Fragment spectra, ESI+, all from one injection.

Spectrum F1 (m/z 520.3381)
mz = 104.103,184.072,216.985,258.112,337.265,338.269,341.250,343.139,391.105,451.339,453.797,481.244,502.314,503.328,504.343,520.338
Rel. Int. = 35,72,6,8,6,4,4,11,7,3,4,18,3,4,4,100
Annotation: Ion C26H51NO7P+, likely [M+H]+ of C26H50NO7P; structure open. Likely class: Glycerophospholipids. This scan alone may not settle the call. Eluted at 255 s.
Peak formulas, by exact mass: m/z 520.338 precursor; m/z 341.250 C23H33O2+; m/z 338.269 C20H36NO3+; m/z 258.112 C15H16NO3+; m/z 184.072 C5H15NO4P+

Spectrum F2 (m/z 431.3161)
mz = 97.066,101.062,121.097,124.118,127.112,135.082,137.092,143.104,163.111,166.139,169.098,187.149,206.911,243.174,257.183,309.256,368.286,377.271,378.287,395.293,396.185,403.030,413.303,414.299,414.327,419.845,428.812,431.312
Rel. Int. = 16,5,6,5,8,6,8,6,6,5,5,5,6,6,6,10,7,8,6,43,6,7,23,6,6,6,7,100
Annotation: Best ion formula, uncertain: C27H43O4+. Eluted at 263 s.

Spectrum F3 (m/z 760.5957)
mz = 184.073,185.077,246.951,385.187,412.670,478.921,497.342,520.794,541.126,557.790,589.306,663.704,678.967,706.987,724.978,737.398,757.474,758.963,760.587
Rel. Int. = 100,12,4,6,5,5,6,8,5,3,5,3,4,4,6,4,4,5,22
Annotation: A weak lead: SM 36:3;O3, C41H79N2O7P, [M+NH4]+. Eluted at 272 s.

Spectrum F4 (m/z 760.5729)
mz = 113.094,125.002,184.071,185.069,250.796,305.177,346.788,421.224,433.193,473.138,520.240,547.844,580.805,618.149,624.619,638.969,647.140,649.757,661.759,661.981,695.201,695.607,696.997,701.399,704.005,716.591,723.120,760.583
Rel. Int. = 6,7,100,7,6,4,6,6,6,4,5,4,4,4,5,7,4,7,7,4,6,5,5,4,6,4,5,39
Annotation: Likely the lipid PC 34:2 (C42H80NO8P, [M+H]+). What was isolated is the M+2 isotope of that ion. Eluted at 278 s.

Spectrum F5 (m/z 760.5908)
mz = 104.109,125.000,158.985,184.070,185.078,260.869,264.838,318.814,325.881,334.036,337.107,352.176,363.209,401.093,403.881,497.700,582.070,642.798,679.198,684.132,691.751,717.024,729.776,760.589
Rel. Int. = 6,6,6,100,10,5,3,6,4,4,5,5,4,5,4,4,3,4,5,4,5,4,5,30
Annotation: Best ion formula, uncertain: C42H83NO8P+. Likely class: Glycerophospholipids. This scan alone may not settle the call. Eluted at 279 s.
Peak formulas, by exact mass: m/z 760.589 precursor; m/z 125.000 C2H6O4P+

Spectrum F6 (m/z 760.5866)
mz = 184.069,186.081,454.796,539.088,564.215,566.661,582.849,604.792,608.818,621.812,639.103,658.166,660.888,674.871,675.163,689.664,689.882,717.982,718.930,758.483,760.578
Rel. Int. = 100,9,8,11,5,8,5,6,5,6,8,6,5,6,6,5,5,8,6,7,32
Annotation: Best ion formula, uncertain: C42H83NO8P+. Eluted at 280 s.

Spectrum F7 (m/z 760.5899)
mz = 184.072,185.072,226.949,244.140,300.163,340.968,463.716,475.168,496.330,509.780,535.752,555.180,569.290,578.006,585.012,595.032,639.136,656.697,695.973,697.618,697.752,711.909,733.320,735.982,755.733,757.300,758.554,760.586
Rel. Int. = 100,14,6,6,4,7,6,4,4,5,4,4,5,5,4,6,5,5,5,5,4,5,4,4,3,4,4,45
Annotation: A weak lead: PC 34:1, C42H82NO8P, [M+H]+. Eluted at 286 s.
Peak formulas, by exact mass: m/z 760.586 precursor; m/z 184.072 C5H15NO4P+

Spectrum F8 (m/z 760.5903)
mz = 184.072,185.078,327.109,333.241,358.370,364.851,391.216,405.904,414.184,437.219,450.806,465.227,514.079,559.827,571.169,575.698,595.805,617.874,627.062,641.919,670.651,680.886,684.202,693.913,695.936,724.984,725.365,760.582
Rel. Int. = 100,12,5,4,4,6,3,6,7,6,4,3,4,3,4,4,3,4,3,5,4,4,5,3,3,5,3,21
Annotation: Ion C42H83NO8P+, likely [M+H]+ of C42H82NO8P; structure open. Likely class: Glycerophospholipids. This scan alone may not settle the call. Eluted at 287 s.
Peak formulas, by exact mass: m/z 760.582 precursor; m/z 333.241 C21H33O3+; m/z 184.072 C5H15NO4P+

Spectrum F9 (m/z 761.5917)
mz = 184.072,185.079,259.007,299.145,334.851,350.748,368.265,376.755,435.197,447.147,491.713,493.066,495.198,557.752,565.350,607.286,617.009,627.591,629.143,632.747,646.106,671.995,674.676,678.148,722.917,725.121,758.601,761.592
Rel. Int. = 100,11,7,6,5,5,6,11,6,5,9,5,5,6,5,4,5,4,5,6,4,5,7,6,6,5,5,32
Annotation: A weak lead: PC 34:1, C42H82NO8P, [M+H]+. What was isolated is the M+1 isotope of that ion. Eluted at 289 s.

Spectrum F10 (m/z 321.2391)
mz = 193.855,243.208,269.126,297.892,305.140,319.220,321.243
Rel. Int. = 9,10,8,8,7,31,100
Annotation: Best ion formula, uncertain: C20H33O3+. This scan alone may not settle the call. Eluted at 289 s.

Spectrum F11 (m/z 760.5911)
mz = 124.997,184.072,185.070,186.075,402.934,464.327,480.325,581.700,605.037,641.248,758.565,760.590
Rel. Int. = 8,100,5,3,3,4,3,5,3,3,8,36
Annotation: Ion C42H83NO8P+, likely [M+H]+ of C42H82NO8P; structure open. Likely class: Glycerophospholipids. This scan alone may not settle the call. Eluted at 290 s.
Peak formulas, by exact mass: m/z 760.590 precursor; m/z 184.072 C5H15NO4P+

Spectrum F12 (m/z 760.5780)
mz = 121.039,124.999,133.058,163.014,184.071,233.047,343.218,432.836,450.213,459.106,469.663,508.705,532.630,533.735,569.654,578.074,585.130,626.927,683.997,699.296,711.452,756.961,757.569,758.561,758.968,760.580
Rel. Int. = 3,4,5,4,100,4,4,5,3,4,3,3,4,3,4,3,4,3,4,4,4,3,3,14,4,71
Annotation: A weak lead: PC 34:1, C42H82NO8P, [M+H]+. Eluted at 293 s.
Peak formulas, by exact mass: m/z 760.580 precursor; m/z 184.071 C5H15NO4P+; m/z 163.014 C5H8O4P+; m/z 124.999 C2H6O4P+

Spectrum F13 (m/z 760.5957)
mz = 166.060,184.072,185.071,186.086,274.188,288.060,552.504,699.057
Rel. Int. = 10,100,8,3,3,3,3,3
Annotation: A weak lead: SM 36:3;O3, C41H79N2O7P, [M+NH4]+. Eluted at 297 s.
Peak formulas, by exact mass: m/z 166.060 C7H8N3O2+

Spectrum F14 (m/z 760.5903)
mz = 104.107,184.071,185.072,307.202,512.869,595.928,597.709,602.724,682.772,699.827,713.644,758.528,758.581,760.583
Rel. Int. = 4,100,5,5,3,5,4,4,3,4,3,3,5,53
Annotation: Likely the lipid PC 34:1 (C42H82NO8P, [M+H]+). Eluted at 298 s.
Peak formulas, by exact mass: m/z 760.583 precursor; m/z 184.071 C5H15NO4P+; m/z 104.107 C5H14NO+

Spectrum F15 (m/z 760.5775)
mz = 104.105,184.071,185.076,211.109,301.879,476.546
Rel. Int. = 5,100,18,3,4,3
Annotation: Ion C42H83NO8P+, likely [M+H]+ of C42H82NO8P; structure open. Likely class: Glycerophospholipids. This scan alone may not settle the call. Eluted at 299 s.
Peak formulas, by exact mass: m/z 184.071 C5H15NO4P+; m/z 104.105 C5H14NO+

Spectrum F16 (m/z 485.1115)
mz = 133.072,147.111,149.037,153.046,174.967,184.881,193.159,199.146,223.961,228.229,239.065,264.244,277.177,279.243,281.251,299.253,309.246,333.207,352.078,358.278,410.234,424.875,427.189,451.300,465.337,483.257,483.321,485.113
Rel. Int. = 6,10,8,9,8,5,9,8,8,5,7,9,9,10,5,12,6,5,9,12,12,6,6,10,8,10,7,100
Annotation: Best ion formula, uncertain: C23H21F3N2NaO3S+. This ion alone may not settle the call. Eluted at 305 s.

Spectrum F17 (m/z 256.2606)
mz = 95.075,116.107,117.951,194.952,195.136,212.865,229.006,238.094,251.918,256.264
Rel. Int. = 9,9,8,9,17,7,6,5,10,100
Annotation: Best ion formula, uncertain: C16H34NO+. This scan alone may not settle the call. Eluted at 308 s.

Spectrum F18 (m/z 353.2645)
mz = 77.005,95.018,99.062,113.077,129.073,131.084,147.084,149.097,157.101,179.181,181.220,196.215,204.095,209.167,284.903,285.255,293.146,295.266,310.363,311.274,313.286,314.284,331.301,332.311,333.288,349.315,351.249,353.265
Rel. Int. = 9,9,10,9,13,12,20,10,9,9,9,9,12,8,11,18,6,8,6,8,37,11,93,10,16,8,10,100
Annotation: Best ion formula, uncertain: C19H38NaO4+. This ion alone may not settle the call. Much of the strong signal is not assigned to this ion. Eluted at 311 s.

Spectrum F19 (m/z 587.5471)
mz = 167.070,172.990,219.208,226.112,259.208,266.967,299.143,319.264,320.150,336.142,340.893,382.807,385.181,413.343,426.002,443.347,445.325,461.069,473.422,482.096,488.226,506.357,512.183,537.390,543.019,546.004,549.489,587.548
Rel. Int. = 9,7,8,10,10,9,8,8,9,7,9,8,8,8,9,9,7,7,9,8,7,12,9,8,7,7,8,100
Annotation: Best ion formula, uncertain: C36H72N2NaO2+. This ion alone may not settle the call. Eluted at 311 s.

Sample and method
Organism or sample type: Homo sapiens
Mass spectrometer: maXis
Study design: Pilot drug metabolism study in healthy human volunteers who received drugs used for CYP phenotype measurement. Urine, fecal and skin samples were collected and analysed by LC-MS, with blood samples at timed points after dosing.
Dataset: DrugMetabolism
